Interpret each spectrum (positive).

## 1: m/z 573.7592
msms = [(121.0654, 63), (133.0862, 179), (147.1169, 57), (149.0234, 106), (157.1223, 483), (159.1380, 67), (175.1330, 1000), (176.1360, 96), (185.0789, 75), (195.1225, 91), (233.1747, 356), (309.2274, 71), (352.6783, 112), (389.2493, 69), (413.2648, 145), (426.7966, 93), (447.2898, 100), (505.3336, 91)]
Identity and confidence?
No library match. No formula scored well. By mass alone: 147.1169 C11H15+, 121.0654 C8H9O+. tR 55.5 min.

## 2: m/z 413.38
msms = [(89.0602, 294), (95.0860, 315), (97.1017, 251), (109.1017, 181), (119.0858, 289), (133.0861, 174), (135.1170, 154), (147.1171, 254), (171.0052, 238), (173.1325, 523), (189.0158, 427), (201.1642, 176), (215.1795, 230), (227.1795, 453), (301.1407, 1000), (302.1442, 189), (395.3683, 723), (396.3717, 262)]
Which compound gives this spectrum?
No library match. No formula scored well. By mass alone: 147.1171 C11H15+, 135.1170 C10H15+, 119.0858 C9H11+, 109.1017 C8H13+, 97.1017 C7H13+, 95.0860 C7H11+, 89.0602 C4H9O2+. Commonly read as 89.0602 (polyethylene glycol unit), though other structures fit. tR 55.5 min.

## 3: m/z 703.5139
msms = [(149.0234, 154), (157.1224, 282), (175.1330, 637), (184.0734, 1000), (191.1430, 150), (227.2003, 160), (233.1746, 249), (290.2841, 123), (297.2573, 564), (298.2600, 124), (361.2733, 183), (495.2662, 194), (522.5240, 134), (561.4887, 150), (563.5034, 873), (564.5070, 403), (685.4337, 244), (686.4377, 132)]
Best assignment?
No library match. No formula scored well. tR 55.5 min.

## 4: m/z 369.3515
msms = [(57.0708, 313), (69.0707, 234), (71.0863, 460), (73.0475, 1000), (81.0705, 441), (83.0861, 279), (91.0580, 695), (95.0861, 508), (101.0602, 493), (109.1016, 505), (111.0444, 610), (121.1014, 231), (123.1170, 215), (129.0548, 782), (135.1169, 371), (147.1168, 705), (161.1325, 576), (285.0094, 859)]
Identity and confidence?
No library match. No formula scored well. By mass alone: 135.1169 C10H15+, 129.0548 C6H9O3+, 123.1170 C9H15+, 121.1014 C9H13+, 111.0444 C6H7O2+, 109.1016 C8H13+, 101.0602 C5H9O2+, 95.0861 C7H11+, 83.0861 C6H11+, 81.0705 C6H9+, 71.0863 C5H11+, 69.0707 C5H9+. tR 55.5 min.

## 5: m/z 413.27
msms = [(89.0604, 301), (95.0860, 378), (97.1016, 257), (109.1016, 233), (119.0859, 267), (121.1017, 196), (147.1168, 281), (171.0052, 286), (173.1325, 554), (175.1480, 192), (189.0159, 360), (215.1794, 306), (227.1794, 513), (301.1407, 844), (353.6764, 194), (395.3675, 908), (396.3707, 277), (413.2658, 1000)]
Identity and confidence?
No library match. No formula scored well. By mass alone: 121.1017 C9H13+, 119.0859 C9H11+, 109.1016 C8H13+, 97.1016 C7H13+, 95.0860 C7H11+, 89.0604 C4H9O2+. Commonly read as 89.0604 (polyethylene glycol unit), though other structures fit. tR 55.5 min.

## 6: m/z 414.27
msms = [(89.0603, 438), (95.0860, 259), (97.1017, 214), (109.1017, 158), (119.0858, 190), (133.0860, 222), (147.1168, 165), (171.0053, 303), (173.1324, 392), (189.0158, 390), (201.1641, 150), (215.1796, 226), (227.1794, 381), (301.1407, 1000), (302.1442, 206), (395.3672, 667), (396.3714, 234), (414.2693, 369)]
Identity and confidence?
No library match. No formula scored well. By mass alone: 119.0858 C9H11+, 109.1017 C8H13+, 97.1017 C7H13+, 95.0860 C7H11+, 89.0603 C4H9O2+. Commonly read as 89.0603 (polyethylene glycol unit), though other structures fit. tR 55.5 min.

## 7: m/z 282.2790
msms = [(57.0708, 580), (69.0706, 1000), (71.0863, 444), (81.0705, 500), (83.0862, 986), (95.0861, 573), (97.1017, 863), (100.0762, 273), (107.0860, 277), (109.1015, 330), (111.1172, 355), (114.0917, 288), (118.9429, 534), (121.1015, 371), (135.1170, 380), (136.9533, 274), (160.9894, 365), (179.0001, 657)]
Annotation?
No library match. No formula scored well. By mass alone: 114.0917 C6H12NO+, 111.1172 C8H15+, 109.1015 C8H13+, 100.0762 C5H10NO+, 97.1017 C7H13+, 95.0861 C7H11+, 83.0862 C6H11+, 81.0705 C6H9+, 71.0863 C5H11+, 69.0706 C5H9+. tR 55.5 min.

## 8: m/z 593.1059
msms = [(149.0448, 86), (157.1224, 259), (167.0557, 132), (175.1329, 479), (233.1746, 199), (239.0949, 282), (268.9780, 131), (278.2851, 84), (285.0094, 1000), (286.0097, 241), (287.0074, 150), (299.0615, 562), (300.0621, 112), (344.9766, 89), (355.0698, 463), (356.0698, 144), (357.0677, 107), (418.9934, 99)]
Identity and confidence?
Reads as siloxane background ion. (p = 0.95). tR 55.5 min.

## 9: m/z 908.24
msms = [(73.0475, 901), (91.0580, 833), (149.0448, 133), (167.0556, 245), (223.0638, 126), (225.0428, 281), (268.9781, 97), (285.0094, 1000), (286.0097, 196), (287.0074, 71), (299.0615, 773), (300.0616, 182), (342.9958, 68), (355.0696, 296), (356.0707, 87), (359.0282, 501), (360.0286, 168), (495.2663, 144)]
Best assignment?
Reads as siloxane background ion. (p = 0.95). tR 55.6 min.

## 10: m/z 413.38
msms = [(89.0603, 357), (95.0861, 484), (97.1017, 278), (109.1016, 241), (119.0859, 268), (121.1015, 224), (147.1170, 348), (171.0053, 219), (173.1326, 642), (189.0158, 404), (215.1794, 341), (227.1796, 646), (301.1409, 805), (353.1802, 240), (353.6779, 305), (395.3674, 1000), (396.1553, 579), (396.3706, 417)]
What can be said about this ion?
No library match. No formula scored well. By mass alone: 173.1326 C13H17+, 147.1170 C11H15+, 121.1015 C9H13+, 119.0859 C9H11+, 109.1016 C8H13+, 97.1017 C7H13+, 95.0861 C7H11+, 89.0603 C4H9O2+. Commonly read as 89.0603 (polyethylene glycol unit), though other structures fit. tR 55.6 min.

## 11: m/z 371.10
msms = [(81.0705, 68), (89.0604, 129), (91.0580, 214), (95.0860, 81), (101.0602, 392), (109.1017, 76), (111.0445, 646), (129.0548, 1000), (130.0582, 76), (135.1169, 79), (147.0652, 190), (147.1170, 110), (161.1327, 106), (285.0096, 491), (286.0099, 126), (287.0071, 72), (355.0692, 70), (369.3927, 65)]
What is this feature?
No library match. No formula scored well. By mass alone: 161.1327 C12H17+, 147.1170 C11H15+, 135.1169 C10H15+, 129.0548 C6H9O3+, 111.0445 C6H7O2+, 109.1017 C8H13+, 101.0602 C5H9O2+, 95.0860 C7H11+, 89.0604 C4H9O2+, 81.0705 C6H9+. tR 55.6 min.

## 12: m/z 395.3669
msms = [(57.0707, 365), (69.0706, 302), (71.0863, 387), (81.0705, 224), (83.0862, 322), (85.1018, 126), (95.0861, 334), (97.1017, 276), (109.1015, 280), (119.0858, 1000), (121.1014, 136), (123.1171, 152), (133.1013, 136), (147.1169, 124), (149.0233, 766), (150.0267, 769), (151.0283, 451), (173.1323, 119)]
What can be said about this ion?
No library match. No formula scored well. By mass alone: 147.1169 C11H15+, 123.1171 C9H15+, 121.1014 C9H13+, 119.0858 C9H11+, 109.1015 C8H13+, 97.1017 C7H13+, 95.0861 C7H11+, 85.1018 C6H13+, 83.0862 C6H11+, 81.0705 C6H9+, 71.0863 C5H11+, 69.0706 C5H9+, 57.0707 C4H9+. tR 55.7 min.

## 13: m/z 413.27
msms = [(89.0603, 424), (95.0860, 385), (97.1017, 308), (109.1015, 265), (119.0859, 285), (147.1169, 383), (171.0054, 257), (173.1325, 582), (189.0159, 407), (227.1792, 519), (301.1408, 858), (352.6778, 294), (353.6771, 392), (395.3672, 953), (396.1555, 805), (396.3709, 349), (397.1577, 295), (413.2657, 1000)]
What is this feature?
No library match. No formula scored well. By mass alone: 147.1169 C11H15+, 119.0859 C9H11+, 109.1015 C8H13+, 97.1017 C7H13+, 95.0860 C7H11+, 89.0603 C4H9O2+. Commonly read as 89.0603 (polyethylene glycol unit), though other structures fit. tR 55.7 min.

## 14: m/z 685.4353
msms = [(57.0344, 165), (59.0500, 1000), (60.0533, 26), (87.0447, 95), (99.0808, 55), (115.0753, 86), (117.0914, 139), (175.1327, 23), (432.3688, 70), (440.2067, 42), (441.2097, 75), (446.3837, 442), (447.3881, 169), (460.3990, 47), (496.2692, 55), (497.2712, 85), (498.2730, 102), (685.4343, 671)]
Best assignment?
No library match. No formula scored well. By mass alone: 117.0914 C6H13O2+, 99.0808 C6H11O+, 87.0447 C4H7O2+, 59.0500 C3H7O+. tR 55.7 min.

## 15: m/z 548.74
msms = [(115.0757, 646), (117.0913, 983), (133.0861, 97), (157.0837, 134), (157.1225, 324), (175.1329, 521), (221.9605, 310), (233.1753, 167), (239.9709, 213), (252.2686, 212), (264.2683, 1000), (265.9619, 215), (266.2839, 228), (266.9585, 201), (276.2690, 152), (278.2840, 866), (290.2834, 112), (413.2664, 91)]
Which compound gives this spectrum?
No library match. No formula scored well. By mass alone: 117.0913 C6H13O2+, 115.0757 C6H11O2+. tR 55.8 min.

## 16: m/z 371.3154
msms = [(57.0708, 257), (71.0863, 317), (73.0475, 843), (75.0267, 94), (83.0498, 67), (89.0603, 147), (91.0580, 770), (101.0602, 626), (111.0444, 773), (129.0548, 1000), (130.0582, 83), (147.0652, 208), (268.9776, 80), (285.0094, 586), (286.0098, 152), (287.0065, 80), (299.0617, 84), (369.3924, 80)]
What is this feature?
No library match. No formula scored well. By mass alone: 129.0548 C6H9O3+, 111.0444 C6H7O2+, 101.0602 C5H9O2+, 89.0603 C4H9O2+, 83.0498 C5H7O+, 71.0863 C5H11+. tR 55.9 min.

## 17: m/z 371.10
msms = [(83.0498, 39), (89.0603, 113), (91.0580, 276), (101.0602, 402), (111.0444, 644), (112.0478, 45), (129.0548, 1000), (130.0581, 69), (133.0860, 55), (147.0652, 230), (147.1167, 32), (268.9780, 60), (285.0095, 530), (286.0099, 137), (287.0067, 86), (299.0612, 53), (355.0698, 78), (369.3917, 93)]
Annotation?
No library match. No formula scored well. By mass alone: 129.0548 C6H9O3+, 111.0444 C6H7O2+, 101.0602 C5H9O2+, 89.0603 C4H9O2+. tR 55.9 min.

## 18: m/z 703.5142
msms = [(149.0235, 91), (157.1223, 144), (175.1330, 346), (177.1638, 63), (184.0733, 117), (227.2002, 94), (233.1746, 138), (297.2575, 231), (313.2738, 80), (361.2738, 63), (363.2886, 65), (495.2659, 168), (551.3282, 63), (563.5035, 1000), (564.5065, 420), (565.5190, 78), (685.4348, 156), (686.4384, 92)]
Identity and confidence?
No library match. No formula scored well. tR 55.9 min.

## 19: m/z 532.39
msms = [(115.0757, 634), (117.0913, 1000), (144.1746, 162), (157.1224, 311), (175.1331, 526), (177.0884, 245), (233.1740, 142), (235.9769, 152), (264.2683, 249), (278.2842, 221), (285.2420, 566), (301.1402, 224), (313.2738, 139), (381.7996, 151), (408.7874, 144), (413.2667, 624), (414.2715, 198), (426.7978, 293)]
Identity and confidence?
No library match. No formula scored well. By mass alone: 117.0913 C6H13O2+, 115.0757 C6H11O2+. tR 55.9 min.

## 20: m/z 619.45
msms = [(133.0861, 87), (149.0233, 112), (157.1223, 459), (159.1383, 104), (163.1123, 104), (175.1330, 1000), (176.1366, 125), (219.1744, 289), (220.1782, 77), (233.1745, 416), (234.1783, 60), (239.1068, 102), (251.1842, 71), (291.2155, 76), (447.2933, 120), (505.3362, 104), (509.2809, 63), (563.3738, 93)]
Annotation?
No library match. No formula scored well. By mass alone: 163.1123 C11H15O+, 159.1383 C9H19O2+. tR 55.9 min.

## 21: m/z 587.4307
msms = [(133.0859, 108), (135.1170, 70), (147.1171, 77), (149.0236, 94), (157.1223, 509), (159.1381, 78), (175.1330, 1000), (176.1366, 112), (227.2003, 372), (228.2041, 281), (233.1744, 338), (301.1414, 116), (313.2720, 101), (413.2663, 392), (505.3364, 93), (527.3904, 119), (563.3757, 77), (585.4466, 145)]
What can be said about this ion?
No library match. No formula scored well. By mass alone: 147.1171 C11H15+, 135.1170 C10H15+. tR 55.9 min.

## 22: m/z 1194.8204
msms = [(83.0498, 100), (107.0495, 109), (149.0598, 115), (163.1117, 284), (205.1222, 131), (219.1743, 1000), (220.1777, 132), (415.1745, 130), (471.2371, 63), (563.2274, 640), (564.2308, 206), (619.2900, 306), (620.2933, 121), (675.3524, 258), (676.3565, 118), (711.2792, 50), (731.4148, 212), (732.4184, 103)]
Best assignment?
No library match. No formula scored well. By mass alone: 107.0495 C7H7O+, 83.0498 C5H7O+. tR 56.0 min.

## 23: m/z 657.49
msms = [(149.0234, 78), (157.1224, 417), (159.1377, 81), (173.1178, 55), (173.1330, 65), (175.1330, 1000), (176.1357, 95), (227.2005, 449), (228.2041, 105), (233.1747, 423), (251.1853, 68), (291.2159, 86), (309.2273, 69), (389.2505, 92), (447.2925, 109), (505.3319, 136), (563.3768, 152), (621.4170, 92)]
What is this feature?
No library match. No formula scored well. By mass alone: 173.1330 C13H17+, 173.1178 C9H17O3+. tR 56.0 min.

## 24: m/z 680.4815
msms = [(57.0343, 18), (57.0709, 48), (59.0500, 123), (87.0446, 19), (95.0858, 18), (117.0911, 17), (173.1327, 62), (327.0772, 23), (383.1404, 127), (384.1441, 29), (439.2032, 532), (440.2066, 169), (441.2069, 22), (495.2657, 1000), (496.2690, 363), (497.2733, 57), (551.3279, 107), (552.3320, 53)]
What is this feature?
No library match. No formula scored well. By mass alone: 173.1327 C13H17+, 59.0500 C3H7O+. tR 56.0 min.

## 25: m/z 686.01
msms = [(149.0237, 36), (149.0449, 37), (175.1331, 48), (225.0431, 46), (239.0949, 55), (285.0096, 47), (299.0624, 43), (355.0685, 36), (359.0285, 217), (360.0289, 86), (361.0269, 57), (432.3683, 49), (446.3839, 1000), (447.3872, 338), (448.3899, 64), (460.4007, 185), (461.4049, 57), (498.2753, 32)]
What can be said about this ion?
Reads as siloxane background ion. A better scan would help confirm this. (p = 0.93). tR 56.0 min.

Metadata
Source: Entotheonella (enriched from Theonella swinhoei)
MS platform: Q Exactive
Study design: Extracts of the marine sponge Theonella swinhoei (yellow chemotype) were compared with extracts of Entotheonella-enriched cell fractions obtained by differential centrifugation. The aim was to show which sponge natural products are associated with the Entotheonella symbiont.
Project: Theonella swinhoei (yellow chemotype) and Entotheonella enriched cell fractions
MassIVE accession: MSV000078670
